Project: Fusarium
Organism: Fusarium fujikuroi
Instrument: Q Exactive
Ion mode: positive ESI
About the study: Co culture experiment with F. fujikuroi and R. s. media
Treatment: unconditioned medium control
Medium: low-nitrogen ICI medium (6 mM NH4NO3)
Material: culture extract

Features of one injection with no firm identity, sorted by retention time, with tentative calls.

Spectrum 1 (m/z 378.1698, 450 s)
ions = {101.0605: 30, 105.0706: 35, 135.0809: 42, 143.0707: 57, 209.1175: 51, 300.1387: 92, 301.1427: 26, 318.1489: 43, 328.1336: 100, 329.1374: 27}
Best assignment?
Tentative composition C23H24NO4+. Estimated probability 0.82.
Assigned peaks: 328.1336 = C22H18NO2+ loss of CH6O2; 318.1489 = C21H20NO2+ loss of C2H4O2; 300.1387 = C21H18NO+ loss of C2H6O3; 209.1175 = C12H17O3+; 143.0707 = C7H11O3+; 135.0809 = C9H11O+; 105.0706 = C8H9+; 101.0605 = C5H9O2+

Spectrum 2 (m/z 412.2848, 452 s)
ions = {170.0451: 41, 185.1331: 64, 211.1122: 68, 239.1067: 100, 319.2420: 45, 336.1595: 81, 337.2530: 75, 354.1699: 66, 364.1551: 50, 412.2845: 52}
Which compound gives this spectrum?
Tentative composition C26H38NO3+. This ion alone may not settle the call. Estimated probability 0.58.
Assigned peaks: 412.2845 = C26H38NO3+ precursor; 337.2530 = C24H33O+ loss of C2H5NO2; 319.2420 = C24H31+ loss of C2H7NO3; 239.1067 = C16H15O2+; 211.1122 = C15H15O+; 185.1331 = C14H17+

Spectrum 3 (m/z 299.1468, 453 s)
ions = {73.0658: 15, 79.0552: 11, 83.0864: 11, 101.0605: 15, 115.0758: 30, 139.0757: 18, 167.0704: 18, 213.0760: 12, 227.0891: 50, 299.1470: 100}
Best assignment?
Fragments with one fitting formula: 101.0605 C5H9O2+, 83.0864 C6H11+, 79.0552 C6H7+, 73.0658 C4H9O+. No formula scored well. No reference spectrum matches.

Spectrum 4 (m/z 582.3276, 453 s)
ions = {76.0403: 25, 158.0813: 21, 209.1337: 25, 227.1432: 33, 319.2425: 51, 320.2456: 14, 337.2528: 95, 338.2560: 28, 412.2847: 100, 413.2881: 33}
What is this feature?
Formula candidates: C30H48NO10+ 0.64. Under C30H48NO10+: fragments: 412.2847 C26H38NO3+, 337.2528 C24H33O+, 319.2425 C24H31+, 227.1432 C16H19O+, 209.1337 C16H17+, 158.0813 C7H12NO3+. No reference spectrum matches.

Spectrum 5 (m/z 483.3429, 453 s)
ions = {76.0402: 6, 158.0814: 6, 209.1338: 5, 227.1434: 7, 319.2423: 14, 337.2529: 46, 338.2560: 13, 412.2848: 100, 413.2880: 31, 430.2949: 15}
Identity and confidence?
[M+NH4]+ of C26H43NO6; best candidate, uncertain: glycocholic acid, CC(CCC(=O)NCC(=O)O)C1CCC2C3C(O)CC4CC(O)CCC4(C)C3CC(O)C12C. Estimated probability 0.70.
Assigned peaks: 430.2949 = C26H40NO4+ loss of 2 H2O + NH3; 412.2848 = C26H38NO3+ loss of H9NO3; 337.2529 = C24H33O+; 319.2423 = C24H31+; 227.1434 = C16H19O+; 209.1338 = C16H17+; 158.0814 = C7H12NO3+; 76.0402 = C2H6NO2+
Possible structures for C26H43NO6 [M+NH4]+ (probability): glycocholic acid, CC(CCC(=O)NCC(=O)O)C1CCC2C3C(O)CC4CC(O)CCC4(C)C3CC(O)C12C (0.70); glycohyocholic acid, CC(CCC(=O)NCC(=O)O)C1CCC2C3C(O)C(O)C4CC(O)CCC4(C)C3CCC12C (0.06); CC(CCC(=O)NCC(=O)O)C1CCC2C3(O)CCC4CC(O)CCC4(C)C3CC(O)C12C (0.03); something else (0.21)

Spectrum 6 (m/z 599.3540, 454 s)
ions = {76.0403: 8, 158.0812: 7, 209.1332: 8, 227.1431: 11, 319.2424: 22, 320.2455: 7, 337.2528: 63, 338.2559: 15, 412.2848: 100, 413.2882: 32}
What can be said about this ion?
Tentative composition C30H51N2O10+. This ion alone may not settle the call. Estimated probability 0.51.
Assigned peaks: 412.2848 = C23H40O6+•; 319.2424 = C24H31+; 227.1431 = C16H19O+; 209.1332 = C16H17+; 158.0812 = C7H12NO3+; 76.0403 = C2H6NO2+

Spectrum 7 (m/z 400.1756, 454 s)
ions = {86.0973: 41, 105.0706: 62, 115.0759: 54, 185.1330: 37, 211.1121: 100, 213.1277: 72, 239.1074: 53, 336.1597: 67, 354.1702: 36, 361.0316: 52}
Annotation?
Ion C22H26NO6+, likely [M+H]+ of C22H25NO6; structure open. Estimated probability 0.74.
Assigned peaks: 354.1702 = C21H24NO4+ loss of CH2O2; 336.1597 = C21H22NO3+ loss of CH2O2 + H2O; 239.1074 = C16H15O2+; 213.1277 = C15H17O+; 211.1121 = C15H15O+; 185.1330 = C14H17+; 115.0759 = C6H11O2+; 105.0706 = C8H9+; 86.0973 = C5H12N+

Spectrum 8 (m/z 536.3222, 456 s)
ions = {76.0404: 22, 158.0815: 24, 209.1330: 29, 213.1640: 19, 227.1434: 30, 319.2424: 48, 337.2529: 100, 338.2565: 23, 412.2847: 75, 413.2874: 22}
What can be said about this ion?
Fragments with one fitting formula: 76.0404 C2H6NO2+. No formula scored well. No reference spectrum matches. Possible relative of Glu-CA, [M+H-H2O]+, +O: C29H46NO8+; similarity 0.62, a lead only.

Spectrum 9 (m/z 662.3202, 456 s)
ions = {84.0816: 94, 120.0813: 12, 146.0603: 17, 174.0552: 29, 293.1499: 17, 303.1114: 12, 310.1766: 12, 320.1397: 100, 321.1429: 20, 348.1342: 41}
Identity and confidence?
Tentative composition C35H44N5O8+. Estimated probability 0.79.
Assigned peaks: 348.1342 = C20H18N3O3+; 320.1397 = C19H18N3O2+; 310.1766 = C15H24N3O4+; 293.1499 = C15H21N2O4+; 174.0552 = C10H8NO2+; 146.0603 = C9H8NO+; 120.0813 = C8H10N+; 84.0816 = C5H10N+

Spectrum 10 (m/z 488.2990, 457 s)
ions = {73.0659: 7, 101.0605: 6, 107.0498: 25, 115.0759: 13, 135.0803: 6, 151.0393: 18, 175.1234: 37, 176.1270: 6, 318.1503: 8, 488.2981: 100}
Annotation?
The ion is C26H43NNaO6+. This ion alone may not settle the call. Estimated probability 0.94.
Assigned peaks: 488.2981 = C26H43NNaO6+ precursor; 151.0393 = C8H7O3+; 135.0803 = C9H11O+; 115.0759 = C6H11O2+; 107.0498 = C7H7O+; 101.0605 = C5H9O2+; 73.0659 = C4H9O+

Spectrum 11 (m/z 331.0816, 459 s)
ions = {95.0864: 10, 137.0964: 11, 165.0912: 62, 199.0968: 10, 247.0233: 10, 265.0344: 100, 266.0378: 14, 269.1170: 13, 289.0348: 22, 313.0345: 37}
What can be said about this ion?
Tentative composition C17H15O7+. This scan alone may not settle the call.

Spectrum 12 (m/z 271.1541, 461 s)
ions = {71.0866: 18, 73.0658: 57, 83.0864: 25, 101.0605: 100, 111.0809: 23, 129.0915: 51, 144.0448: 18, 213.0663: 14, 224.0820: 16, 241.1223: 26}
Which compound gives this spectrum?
Tentative composition C14H23O5+. Estimated probability 0.75.
Assigned peaks: 129.0915 = C7H13O2+; 111.0809 = C7H11O+; 101.0605 = C5H9O2+; 83.0864 = C6H11+; 73.0658 = C4H9O+; 71.0866 = C5H11+

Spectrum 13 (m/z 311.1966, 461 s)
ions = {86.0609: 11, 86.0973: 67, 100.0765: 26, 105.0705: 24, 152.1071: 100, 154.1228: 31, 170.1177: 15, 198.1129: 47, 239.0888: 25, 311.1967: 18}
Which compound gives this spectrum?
Fragments with one fitting formula: 105.0705 C8H9+, 100.0765 C5H10NO+, 86.0973 C5H12N+, 86.0609 C4H8NO+. Formula candidates: C16H27N2O4+ 0.43. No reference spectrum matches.

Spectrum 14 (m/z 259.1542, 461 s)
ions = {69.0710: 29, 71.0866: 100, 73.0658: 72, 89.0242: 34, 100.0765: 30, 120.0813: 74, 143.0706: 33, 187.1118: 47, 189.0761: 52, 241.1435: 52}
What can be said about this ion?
Precursor loses H2O to 241.1435. Fragments with one fitting formula: 120.0813 C8H10N+, 100.0765 C5H10NO+, 89.0242 C3H5O3+, 73.0658 C4H9O+, 71.0866 C5H11+, 69.0710 C5H9+. Formula candidates: C14H19N4O+ 0.10. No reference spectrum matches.

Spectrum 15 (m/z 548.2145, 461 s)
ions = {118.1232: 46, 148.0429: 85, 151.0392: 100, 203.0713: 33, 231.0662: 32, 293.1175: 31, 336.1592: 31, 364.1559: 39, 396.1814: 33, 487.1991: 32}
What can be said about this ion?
Fragments with one fitting formula: 118.1232 C6H16NO+. Formula candidates: C28H38NO6S2+ 0.08. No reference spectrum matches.

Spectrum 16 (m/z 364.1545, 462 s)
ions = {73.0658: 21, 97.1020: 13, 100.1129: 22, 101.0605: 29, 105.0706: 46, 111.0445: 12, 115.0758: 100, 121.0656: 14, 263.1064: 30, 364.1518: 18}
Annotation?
Tentative composition C22H22NO4+. Estimated probability 0.90.
Assigned peaks: 364.1518 = C22H22NO4+ precursor; 263.1064 = C18H15O2+; 121.0656 = C8H9O+; 115.0758 = C6H11O2+; 111.0445 = C6H7O2+; 105.0706 = C8H9+; 101.0605 = C5H9O2+; 100.1129 = C6H14N+; 97.1020 = C7H13+; 73.0658 = C4H9O+

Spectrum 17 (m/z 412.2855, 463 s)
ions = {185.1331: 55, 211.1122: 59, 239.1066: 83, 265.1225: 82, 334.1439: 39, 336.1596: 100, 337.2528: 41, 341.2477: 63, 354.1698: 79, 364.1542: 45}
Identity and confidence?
No formula scored well. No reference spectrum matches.

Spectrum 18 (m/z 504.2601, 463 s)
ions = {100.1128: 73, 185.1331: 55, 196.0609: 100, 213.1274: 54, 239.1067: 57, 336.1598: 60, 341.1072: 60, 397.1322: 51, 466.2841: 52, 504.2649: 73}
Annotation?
Fragments with one fitting formula: 100.1128 C6H14N+. Formula candidates: C27H38NO8+ 0.41. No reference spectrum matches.

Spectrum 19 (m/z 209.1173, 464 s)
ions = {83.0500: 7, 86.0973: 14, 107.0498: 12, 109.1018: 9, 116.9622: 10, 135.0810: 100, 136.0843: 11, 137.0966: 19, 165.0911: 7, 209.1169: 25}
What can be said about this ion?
Fragments with one fitting formula: 109.1018 C8H13+, 107.0498 C7H7O+, 86.0973 C5H12N+, 83.0500 C5H7O+. No formula scored well. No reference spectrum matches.

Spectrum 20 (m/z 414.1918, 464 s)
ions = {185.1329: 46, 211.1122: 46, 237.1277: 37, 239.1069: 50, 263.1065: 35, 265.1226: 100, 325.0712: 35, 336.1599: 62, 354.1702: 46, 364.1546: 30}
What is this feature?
Ion C23H28NO6+, likely [M+H]+ of C23H27NO6; structure open. Estimated probability 0.89.
Assigned peaks: 364.1546 = C22H22NO4+ loss of CH6O2; 354.1702 = C21H24NO4+ loss of C2H4O2; 336.1599 = C21H22NO3+ loss of C2H6O3; 265.1226 = C18H17O2+; 263.1065 = C18H15O2+; 239.1069 = C16H15O2+; 237.1277 = C17H17O+; 211.1122 = C15H15O+; 185.1329 = C14H17+

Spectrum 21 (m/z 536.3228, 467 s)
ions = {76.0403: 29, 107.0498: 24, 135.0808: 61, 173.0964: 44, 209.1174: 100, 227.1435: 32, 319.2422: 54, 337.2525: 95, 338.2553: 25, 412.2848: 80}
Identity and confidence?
Fragments with one fitting formula: 107.0498 C7H7O+, 76.0403 C2H6NO2+. No formula scored well. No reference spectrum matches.

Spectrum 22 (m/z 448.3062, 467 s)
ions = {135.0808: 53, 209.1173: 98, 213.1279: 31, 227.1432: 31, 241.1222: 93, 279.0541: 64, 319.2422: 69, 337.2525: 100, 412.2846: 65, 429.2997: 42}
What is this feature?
[M+H-H2O]+ of C26H43NO6; probably glycocholic acid, CC(CCC(=O)NCC(=O)O)C1CCC2C3C(O)CC4CC(O)CCC4(C)C3CC(O)C12C or a near isomer. Estimated probability 0.75.
Assigned peaks: 412.2846 = C26H38NO3+ loss of 2 H2O; 337.2525 = C24H33O+; 319.2422 = C24H31+; 241.1222 = C16H17O2+; 227.1432 = C16H19O+; 213.1279 = C15H17O+; 209.1173 = C12H17O3+; 135.0808 = C9H11O+

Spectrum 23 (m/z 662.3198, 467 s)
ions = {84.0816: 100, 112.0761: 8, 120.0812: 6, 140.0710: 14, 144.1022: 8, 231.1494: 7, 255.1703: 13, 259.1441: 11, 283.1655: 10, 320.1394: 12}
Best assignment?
Tentative composition C35H44N5O8+. Estimated probability 0.77.
Assigned peaks: 320.1394 = C19H18N3O2+; 283.1655 = C14H23N2O4+; 259.1441 = C15H19N2O2+; 255.1703 = C13H23N2O3+; 231.1494 = C14H19N2O+; 144.1022 = C7H14NO2+; 140.0710 = C7H10NO2+; 120.0812 = C8H10N+; 112.0761 = C6H10NO+; 84.0816 = C5H10N+

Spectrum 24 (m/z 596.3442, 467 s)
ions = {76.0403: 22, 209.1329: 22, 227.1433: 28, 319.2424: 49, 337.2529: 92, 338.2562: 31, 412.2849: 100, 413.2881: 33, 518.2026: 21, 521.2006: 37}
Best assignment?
Fragments with one fitting formula: 76.0403 C2H6NO2+. Formula candidates: C31H50NO10+ 0.36. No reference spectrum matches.

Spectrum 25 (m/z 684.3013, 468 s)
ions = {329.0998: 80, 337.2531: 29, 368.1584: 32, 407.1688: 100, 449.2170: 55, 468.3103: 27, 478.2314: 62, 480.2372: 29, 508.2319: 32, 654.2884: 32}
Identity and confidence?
Tentative composition C35H43N5NaO8+. This ion alone may not settle the call. Estimated probability 0.76.
Assigned peaks: 654.2884 = C34H41N5NaO7+ loss of CH2O

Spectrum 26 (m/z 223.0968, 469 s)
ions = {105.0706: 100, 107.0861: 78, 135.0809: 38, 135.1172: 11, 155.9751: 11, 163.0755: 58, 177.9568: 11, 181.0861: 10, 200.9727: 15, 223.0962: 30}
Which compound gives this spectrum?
Ion C12H15O4+, likely [M+H]+ of C12H14O4; structure open. Estimated probability 0.87.
Assigned peaks: 223.0962 = C12H15O4+ precursor; 181.0861 = C10H13O3+ loss of C2H2O; 163.0755 = C10H11O2+ loss of C2H4O2; 135.1172 = C10H15+ loss of C2O4; 135.0809 = C9H11O+ loss of C3H4O3; 107.0861 = C8H11+; 105.0706 = C8H9+

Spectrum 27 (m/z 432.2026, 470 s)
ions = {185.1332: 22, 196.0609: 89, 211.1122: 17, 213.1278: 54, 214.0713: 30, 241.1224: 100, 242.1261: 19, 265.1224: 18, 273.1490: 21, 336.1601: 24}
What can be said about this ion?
Likely calcium adduct ion: CaC17H34N3O7+. Estimated probability 0.57.

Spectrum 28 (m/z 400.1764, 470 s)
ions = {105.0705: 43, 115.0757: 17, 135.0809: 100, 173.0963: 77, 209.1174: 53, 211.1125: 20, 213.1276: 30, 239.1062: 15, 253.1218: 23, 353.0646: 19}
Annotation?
Formula candidates: C22H26NO6+ 0.76. Under C22H26NO6+: main product ions: 253.1218 C17H17O2+, 239.1062 C16H15O2+, 213.1276 C15H17O+, 211.1125 C15H15O+, 209.1174 C12H17O3+, 173.0963 C12H13O+, 135.0809 C9H11O+, 115.0757 C6H11O2+, 105.0705 C8H9+. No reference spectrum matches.

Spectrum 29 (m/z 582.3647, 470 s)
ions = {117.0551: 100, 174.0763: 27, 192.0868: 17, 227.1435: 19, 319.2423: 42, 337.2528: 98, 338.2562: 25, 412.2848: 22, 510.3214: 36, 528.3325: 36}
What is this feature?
Tentative composition C31H52NO9+. Estimated probability 0.67.
Assigned peaks: 528.3325 = C31H46NO6+ loss of 3 H2O; 510.3214 = C31H44NO5+ loss of H8O4; 412.2848 = C23H40O6+•; 319.2423 = C24H31+; 227.1435 = C16H19O+; 192.0868 = C7H14NO5+; 174.0763 = C7H12NO4+; 117.0551 = C5H9O3+

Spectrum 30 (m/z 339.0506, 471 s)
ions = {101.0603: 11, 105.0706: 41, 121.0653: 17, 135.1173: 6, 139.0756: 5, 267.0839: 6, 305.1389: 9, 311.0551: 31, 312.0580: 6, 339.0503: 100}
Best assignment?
Fragments with one fitting formula: 135.1173 C10H15+, 105.0706 C8H9+, 101.0603 C5H9O2+. Formula candidates: C13H16NaO7S+ 0.34. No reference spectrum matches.

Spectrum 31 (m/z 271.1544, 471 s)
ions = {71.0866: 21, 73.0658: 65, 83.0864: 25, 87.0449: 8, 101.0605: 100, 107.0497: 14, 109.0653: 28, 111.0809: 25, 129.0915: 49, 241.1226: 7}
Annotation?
Tentative composition C14H23O5+. Estimated probability 0.75.
Assigned peaks: 129.0915 = C7H13O2+; 111.0809 = C7H11O+; 109.0653 = C7H9O+; 107.0497 = C7H7O+; 101.0605 = C5H9O2+; 87.0449 = C4H7O2+; 83.0864 = C6H11+; 73.0658 = C4H9O+; 71.0866 = C5H11+

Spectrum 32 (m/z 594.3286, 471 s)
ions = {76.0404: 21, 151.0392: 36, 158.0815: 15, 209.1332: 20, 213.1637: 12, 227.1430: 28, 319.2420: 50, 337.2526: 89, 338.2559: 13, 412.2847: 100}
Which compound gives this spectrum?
Fragments with one fitting formula: 76.0404 C2H6NO2+. Formula candidates: C31H48NO10+ 0.47. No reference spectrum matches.

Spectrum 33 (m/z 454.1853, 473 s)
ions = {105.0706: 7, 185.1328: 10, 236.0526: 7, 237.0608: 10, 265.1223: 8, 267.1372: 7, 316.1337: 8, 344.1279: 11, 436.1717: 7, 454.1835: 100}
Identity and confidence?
Fragments with one fitting formula: 105.0706 C8H9+. Formula candidates: C17H32N3O9S+ 0.11. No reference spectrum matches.

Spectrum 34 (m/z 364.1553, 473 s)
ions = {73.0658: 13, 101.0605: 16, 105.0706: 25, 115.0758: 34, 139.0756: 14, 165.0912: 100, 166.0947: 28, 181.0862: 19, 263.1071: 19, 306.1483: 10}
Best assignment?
Tentative composition C22H22NO4+. This scan alone may not settle the call. Estimated probability 0.85.
Assigned peaks: 306.1483 = C20H20NO2+ loss of C2H2O2; 263.1071 = C18H15O2+; 181.0862 = C10H13O3+; 165.0912 = C10H13O2+; 139.0756 = C8H11O2+; 115.0758 = C6H11O2+; 105.0706 = C8H9+; 101.0605 = C5H9O2+; 73.0658 = C4H9O+
